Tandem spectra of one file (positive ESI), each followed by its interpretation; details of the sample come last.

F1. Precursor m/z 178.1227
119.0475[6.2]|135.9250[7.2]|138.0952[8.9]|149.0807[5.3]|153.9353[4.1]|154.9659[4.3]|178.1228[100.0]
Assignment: Composition C11H16NO+; not identified further. This scan alone may not settle the call. Retention 821 s.

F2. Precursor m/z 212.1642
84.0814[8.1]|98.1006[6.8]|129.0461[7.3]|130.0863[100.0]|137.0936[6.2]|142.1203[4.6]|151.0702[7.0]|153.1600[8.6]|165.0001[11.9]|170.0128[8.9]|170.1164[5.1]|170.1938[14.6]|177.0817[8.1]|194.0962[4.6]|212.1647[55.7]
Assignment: C12H22NO2+; most likely C12H21NO2 as [M+H]+. No structure assigned. This scan alone may not settle the call. Retention 822 s.
Peaks:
- 84.0814 C5H10N+ (loss of C7H12O2)
- 130.0863 C6H12NO2+ (loss of C6H10)
- 170.1164 C9H16NO2+ (loss of C3H6)
- 212.1647 C12H22NO2+ precursor

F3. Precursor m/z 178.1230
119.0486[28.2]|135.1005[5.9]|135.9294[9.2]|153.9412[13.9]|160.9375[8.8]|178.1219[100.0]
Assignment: Tentative composition C11H16NO+. Retention 822 s.

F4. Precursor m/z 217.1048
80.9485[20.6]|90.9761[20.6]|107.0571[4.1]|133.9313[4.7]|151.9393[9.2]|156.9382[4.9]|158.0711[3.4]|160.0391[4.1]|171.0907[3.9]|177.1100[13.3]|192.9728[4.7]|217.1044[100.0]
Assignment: Likely inorganic or metal-containing ion. This scan alone may not settle the call. Retention 823 s.

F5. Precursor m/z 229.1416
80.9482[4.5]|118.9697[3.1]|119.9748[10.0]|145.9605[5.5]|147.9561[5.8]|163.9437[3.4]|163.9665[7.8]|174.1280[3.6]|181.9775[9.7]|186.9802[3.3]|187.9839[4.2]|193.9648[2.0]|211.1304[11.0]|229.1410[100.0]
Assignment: Mass differences fit H2O to 211.1304. No formula scored well. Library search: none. Retention 824 s.

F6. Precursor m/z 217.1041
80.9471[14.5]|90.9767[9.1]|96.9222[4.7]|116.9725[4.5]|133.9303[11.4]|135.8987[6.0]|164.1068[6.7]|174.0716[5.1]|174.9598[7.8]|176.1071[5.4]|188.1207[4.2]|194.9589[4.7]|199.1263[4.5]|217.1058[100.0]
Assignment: Likely inorganic or metal-containing ion. This scan alone may not settle the call. Retention 825 s.

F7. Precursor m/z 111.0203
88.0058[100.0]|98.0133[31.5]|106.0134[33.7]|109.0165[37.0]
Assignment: Tentative composition C2H8O3P+. This scan alone may not settle the call. Retention 826 s.

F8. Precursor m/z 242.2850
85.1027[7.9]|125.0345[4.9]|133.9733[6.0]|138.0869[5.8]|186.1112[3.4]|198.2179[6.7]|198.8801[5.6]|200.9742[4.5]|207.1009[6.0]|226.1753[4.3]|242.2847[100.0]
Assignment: Tentative composition C16H36N+. This scan alone may not settle the call. Retention 827 s.

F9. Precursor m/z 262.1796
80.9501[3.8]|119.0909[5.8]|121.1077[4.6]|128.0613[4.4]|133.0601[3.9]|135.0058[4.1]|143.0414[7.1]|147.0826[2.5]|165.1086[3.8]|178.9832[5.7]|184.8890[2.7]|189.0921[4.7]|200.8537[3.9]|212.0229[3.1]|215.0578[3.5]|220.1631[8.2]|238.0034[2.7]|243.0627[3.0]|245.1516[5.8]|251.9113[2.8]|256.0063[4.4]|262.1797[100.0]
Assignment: Composition C16H24NO2+; not identified further. This scan alone may not settle the call. Retention 828 s.

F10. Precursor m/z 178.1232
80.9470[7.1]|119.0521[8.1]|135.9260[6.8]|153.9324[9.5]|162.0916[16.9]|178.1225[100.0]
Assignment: Composition C11H16NO+; not identified further. This scan alone may not settle the call. Retention 829 s.

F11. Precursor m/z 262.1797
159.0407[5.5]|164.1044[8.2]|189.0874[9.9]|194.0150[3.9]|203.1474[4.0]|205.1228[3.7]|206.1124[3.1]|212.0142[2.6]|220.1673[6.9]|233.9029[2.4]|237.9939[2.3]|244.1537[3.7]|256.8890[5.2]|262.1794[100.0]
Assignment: Tentative composition C16H24NO2+. Retention 829 s.

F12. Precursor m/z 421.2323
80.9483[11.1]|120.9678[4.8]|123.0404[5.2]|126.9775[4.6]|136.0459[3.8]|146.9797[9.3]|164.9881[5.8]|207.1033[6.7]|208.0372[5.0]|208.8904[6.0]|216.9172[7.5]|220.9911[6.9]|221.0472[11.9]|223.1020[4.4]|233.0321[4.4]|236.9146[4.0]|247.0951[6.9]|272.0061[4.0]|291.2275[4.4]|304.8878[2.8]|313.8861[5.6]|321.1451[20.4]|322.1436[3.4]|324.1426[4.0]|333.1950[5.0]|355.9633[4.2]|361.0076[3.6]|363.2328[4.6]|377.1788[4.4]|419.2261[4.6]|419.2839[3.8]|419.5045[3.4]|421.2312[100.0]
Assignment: Tentative composition C18H39NaO7P+. This scan alone may not settle the call. Retention 830 s.

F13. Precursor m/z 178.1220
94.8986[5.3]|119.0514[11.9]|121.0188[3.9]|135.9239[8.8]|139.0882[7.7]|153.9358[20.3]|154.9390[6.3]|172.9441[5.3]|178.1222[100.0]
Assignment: Composition C11H16NO+; not identified further. This scan alone may not settle the call. Retention 832 s.

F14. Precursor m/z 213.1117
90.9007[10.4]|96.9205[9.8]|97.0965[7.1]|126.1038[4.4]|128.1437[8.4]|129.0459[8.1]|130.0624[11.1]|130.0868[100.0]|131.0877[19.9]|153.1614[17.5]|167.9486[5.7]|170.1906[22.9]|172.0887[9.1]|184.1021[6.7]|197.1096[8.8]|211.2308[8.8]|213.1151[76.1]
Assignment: No formula scored well. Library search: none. Retention 839 s.

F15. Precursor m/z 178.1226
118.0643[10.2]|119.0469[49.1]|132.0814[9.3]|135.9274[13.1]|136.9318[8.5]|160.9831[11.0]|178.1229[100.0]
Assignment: C11H16NO+; most likely C11H15NO as [M+H]+. No structure assigned. Retention 846 s.

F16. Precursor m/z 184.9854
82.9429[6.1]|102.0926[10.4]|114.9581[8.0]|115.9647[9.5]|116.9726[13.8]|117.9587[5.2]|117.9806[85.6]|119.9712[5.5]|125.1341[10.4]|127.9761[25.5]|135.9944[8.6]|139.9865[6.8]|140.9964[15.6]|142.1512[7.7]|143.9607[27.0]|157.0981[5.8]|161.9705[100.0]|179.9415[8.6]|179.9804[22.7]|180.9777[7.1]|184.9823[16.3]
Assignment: Likely inorganic or metal-containing ion. Retention 847 s.

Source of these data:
Instrument: maXis
Sample: run type: pooled QC
Data set: CalTech murine model autism study
Repository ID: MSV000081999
